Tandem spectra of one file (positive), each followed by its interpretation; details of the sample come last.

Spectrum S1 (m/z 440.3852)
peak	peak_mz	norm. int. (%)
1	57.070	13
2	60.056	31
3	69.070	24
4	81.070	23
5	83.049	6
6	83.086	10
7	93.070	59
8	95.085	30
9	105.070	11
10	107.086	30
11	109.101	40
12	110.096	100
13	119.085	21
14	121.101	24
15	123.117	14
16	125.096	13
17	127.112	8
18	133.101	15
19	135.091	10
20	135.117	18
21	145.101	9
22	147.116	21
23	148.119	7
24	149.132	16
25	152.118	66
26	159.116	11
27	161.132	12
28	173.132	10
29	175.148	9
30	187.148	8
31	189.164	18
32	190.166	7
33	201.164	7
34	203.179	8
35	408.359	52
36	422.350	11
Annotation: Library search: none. Candidate ion formulas, none certain: C25H50N3O3+ (100% of fragment height). Losses from the precursor: CH4O to 408.359. Small ions: 173.132 C13H17+, 161.132 C12H17+, 152.118 C8H14N3+, 149.132 C11H17+, 147.116 C11H15+, 145.101 C11H13+, 135.117 C10H15+, 133.101 C10H13+, 127.112 C8H15O+, 125.096 C8H13O+, 123.117 C9H15+, 121.101 C9H13+, 119.085 C9H11+, 110.096 C7H12N+, 109.101 C8H13+, 107.086 C8H11+, 105.070 C8H9+, 95.085 C7H11+, 93.070 C7H9+, 83.086 C6H11+, 83.049 C5H7O+, 81.070 C6H9+, 69.070 C5H9+, 57.070 C4H9+. tR 489 s.

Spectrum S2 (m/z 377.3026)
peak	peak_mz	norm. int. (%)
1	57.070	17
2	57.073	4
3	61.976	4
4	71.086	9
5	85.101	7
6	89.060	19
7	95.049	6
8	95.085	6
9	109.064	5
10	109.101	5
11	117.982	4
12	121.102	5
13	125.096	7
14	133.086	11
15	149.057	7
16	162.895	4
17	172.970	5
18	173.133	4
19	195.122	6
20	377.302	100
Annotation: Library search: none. Formula: undetermined. Small ions: 133.086 C6H13O3+, 125.096 C8H13O+, 109.101 C8H13+, 109.064 C7H9O+, 95.085 C7H11+, 95.049 C6H7O+, 89.060 C4H9O2+, 85.101 C6H13+, 71.086 C5H11+, 57.070 C4H9+. tR 501 s.

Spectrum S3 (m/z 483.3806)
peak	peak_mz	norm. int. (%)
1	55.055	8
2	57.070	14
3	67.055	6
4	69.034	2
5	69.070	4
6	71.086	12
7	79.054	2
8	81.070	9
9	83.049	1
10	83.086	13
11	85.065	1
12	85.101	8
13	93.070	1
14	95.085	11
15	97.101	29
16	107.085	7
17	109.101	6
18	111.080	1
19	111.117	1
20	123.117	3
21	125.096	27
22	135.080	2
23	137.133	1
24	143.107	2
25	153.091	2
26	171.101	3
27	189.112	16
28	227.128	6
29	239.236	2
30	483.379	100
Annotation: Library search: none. Formula: undetermined. Small ions: 171.101 C9H15O3+, 143.107 C8H15O2+, 135.080 C9H11O+, 125.096 C8H13O+, 123.117 C9H15+, 109.101 C8H13+, 107.085 C8H11+, 97.101 C7H13+, 95.085 C7H11+, 93.070 C7H9+, 85.101 C6H13+, 83.086 C6H11+, 81.070 C6H9+, 79.054 C6H7+, 71.086 C5H11+, 69.070 C5H9+, 69.034 C4H5O+, 67.055 C5H7+, 57.070 C4H9+, 55.055 C4H7+. tR 503 s.

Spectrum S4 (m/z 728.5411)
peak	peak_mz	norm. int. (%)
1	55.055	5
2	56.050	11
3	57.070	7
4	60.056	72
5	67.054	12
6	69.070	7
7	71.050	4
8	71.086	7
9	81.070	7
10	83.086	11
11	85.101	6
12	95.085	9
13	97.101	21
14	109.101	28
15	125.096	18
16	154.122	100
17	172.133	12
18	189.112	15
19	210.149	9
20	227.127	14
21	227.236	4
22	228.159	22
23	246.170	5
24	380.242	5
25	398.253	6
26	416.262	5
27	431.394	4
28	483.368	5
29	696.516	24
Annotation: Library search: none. Formula: undetermined. Losses from the precursor: CH4O to 696.516. Small ions: 172.133 C9H18NO2+, 154.122 C9H16NO+, 125.096 C8H13O+, 109.101 C8H13+, 97.101 C7H13+, 95.085 C7H11+, 85.101 C6H13+, 83.086 C6H11+, 81.070 C6H9+, 71.086 C5H11+, 69.070 C5H9+, 67.054 C5H7+, 57.070 C4H9+, 56.050 C3H6N+. tR 506 s.

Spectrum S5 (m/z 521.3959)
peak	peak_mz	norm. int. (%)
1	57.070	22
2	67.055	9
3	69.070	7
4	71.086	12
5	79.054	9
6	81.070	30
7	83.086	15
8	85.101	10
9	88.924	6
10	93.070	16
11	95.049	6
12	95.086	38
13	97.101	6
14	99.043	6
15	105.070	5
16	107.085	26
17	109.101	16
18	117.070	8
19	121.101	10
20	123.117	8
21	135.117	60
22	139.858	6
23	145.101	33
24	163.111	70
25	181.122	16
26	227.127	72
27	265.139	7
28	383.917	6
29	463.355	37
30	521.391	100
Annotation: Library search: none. Candidate ion formulas, none certain: C28H58O6P+ (97% of fragment height); C30H53N2O5+ (90% of fragment height). Small ions: 163.111 C11H15O+, 145.101 C11H13+, 135.117 C10H15+, 123.117 C9H15+, 121.101 C9H13+, 117.070 C9H9+, 109.101 C8H13+, 107.085 C8H11+, 105.070 C8H9+, 97.101 C7H13+, 95.086 C7H11+, 95.049 C6H7O+, 93.070 C7H9+, 85.101 C6H13+, 83.086 C6H11+, 81.070 C6H9+, 79.054 C6H7+, 71.086 C5H11+, 69.070 C5H9+, 57.070 C4H9+. tR 528 s.

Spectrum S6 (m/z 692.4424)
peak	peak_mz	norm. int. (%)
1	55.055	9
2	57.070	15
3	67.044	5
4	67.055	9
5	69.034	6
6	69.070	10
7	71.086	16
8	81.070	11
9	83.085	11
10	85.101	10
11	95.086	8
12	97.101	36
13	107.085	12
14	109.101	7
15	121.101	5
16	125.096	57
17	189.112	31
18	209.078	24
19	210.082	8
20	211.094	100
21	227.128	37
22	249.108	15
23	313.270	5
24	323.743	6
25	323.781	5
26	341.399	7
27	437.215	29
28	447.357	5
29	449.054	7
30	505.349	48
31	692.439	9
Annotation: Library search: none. Formula: undetermined. Small ions: 125.096 C8H13O+, 121.101 C9H13+, 109.101 C8H13+, 107.085 C8H11+, 97.101 C7H13+, 95.086 C7H11+, 85.101 C6H13+, 83.085 C6H11+, 81.070 C6H9+, 71.086 C5H11+, 69.070 C5H9+, 69.034 C4H5O+, 67.055 C5H7+, 57.070 C4H9+. tR 534 s.

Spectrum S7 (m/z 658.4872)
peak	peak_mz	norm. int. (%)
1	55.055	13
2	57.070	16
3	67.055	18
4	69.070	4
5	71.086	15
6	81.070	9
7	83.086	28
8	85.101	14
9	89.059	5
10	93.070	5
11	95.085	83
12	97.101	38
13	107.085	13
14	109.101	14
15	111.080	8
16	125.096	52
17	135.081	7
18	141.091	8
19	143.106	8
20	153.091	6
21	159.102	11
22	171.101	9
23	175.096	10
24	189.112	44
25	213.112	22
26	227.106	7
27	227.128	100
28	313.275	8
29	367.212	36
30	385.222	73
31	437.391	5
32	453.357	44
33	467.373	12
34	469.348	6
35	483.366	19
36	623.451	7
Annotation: Ion formula probably C36H68NO9+. tR 547 s.
Peaks: 623.451 = C36H63O8+ (H2O + NH3 lost); 483.366 = C28H51O6+; 467.373 = C28H51O5+; 453.357 = C27H49O5+; 385.222 = C20H33O7+; 227.128 = C12H19O4+; 227.106 = C15H15O2+; 213.112 = C11H17O4+; 189.112 = C9H17O4+; 175.096 = C8H15O4+; 171.101 = C9H15O3+; 159.102 = C8H15O3+; 153.091 = C9H13O2+; 143.106 = C8H15O2+; 141.091 = C8H13O2+; 135.081 = C9H11O+; 125.096 = C8H13O+; 111.080 = C7H11O+; 109.101 = C8H13+; 107.085 = C8H11+; 97.101 = C7H13+; 95.085 = C7H11+; 93.070 = C7H9+; 85.101 = C6H13+; 83.086 = C6H11+; 81.070 = C6H9+; 71.086 = C5H11+; 69.070 = C5H9+; 67.055 = C5H7+; 57.070 = C4H9+; 55.055 = C4H7+

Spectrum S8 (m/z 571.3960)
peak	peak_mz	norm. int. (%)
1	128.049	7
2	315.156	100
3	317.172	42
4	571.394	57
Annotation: Ion formula probably C33H56NaO6+. (p = 0.88). tR 548 s.
Peaks: 571.394 = C33H56NaO6+ (precursor); 317.172 = C17H26NaO4+; 315.156 = C17H24NaO4+

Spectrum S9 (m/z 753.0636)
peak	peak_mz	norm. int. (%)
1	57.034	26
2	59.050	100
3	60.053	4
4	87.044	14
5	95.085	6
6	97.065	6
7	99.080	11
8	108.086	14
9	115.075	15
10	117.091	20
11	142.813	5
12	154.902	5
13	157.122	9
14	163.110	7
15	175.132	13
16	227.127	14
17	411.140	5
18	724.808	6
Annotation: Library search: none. Formula: undetermined. Small ions: 157.122 C9H17O2+, 117.091 C6H13O2+, 115.075 C6H11O2+, 99.080 C6H11O+, 97.065 C6H9O+, 95.085 C7H11+, 87.044 C4H7O2+, 59.050 C3H7O+. tR 550 s.

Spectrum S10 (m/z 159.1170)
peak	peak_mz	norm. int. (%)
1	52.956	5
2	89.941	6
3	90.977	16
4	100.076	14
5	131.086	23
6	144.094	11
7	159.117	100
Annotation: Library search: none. Formula: undetermined. Losses from the precursor: C2H4 to 131.086. Small ions: 131.086 C10H11+. tR 581 s.

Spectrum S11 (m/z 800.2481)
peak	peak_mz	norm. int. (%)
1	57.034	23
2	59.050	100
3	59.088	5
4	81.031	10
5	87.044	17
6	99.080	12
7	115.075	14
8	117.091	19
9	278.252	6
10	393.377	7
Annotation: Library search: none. Formula: undetermined. Small ions: 117.091 C6H13O2+, 115.075 C6H11O2+, 99.080 C6H11O+, 87.044 C4H7O2+, 59.050 C3H7O+, 57.034 C3H5O+. tR 626 s.

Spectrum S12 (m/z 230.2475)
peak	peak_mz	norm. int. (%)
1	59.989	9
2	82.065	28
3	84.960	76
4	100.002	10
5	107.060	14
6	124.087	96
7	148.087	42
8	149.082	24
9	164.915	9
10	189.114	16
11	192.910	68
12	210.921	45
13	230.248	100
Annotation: Ion formula probably C14H32NO+. tR 717 s.

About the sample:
Source given for the study: environmental samples
MS platform: Q Exactive
Method: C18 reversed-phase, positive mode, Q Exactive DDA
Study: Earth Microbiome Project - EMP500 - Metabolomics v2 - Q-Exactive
